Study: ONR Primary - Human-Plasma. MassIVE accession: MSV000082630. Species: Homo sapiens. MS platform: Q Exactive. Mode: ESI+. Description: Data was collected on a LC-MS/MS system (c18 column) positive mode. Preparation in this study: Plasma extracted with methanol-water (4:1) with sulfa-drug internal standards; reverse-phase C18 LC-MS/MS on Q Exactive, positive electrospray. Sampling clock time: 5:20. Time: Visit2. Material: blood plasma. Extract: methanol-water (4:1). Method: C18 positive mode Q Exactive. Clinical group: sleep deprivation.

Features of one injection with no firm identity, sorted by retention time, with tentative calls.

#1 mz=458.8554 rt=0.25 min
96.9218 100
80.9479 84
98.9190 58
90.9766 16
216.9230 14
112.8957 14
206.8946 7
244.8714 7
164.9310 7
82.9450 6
Likely inorganic or metal-containing ion. Estimated probability 0.80.

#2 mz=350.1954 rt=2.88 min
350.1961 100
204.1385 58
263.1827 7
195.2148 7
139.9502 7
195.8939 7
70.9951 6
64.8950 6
Precursor loses C6H10O4 to 204.1385. Ranked ion formulas (unconfirmed): C19H28NO5+ (score 0.19, explains 33%). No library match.

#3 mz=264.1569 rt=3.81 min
264.1557 100 C13H23NNaO3+ precursor
133.1008 27 C10H13+ (C3H10NNaO3 lost)
232.1670 11
199.0368 8
55.0055 5
Best ion formula, uncertain: C13H23NNaO3+. Estimated probability 0.64.

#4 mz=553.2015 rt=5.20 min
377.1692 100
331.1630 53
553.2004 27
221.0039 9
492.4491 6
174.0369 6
Precursor loses C6H8O6 to 377.1692. Ranked ion formulas (unconfirmed): C17H37N4O14S+ (score 0.14, explains 90%). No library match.

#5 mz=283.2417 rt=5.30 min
283.2432 100 C21H31+ precursor
265.2166 26
95.0853 14 C7H11+ (C14H20 lost)
135.1163 12 C10H15+ (C11H16 lost)
81.0699 9 C6H9+
173.1318 9 C13H17+ (C8H14 lost)
119.0854 9 C9H11+ (C12H20 lost)
121.1009 9 C9H13+ (C12H18 lost)
159.1162 7 C12H15+ (C9H16 lost)
153.1384 7
Ion formula C21H31+; adduct and structure open. A better scan would help confirm this. Estimated probability 0.93.
Structure candidates for C21H34O2 [M+H-2H2O]+, most likely first: C=CC1CCC2C3C(O)CC4CC(O)CCC4(C)C3CCC12C (0.13); C=CC1CCC2C3CCC4CC(O)CCC4(C)C3CC(O)C12C (0.07); something else (0.80)

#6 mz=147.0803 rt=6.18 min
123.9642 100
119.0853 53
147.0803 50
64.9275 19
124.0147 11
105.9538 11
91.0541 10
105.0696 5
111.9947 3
Ion formula C10H11O+; adduct and structure open. Much of the strong signal is not assigned to this ion.

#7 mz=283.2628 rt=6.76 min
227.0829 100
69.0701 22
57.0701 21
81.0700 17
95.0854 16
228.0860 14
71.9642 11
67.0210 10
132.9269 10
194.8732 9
Best ion formula, uncertain: C18H35O2+.
